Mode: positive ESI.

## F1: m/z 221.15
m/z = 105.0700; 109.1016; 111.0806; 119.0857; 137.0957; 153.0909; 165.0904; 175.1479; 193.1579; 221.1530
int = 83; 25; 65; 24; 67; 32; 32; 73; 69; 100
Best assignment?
Possibly a dimer of the ion at 111.0806. Fragments with one fitting formula: 111.0806 C7H11O+, 109.1016 C8H13+. Elutes at 16 s.

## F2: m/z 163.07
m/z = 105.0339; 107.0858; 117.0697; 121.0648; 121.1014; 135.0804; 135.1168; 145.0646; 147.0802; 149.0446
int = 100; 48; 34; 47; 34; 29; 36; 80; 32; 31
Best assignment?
Unassigned. Elutes at 16 s.

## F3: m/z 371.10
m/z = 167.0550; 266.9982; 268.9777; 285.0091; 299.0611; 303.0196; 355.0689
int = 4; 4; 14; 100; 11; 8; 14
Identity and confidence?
Reads as siloxane background ion. Elutes at 16 s.

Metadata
Organisms in the study include: Homo sapiens, Felis catus
Instrument: qExactive
Method: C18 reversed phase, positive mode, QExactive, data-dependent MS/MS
Extract: 70% methanol swab extract
Dataset: Fermentation Festival Samples GNPS
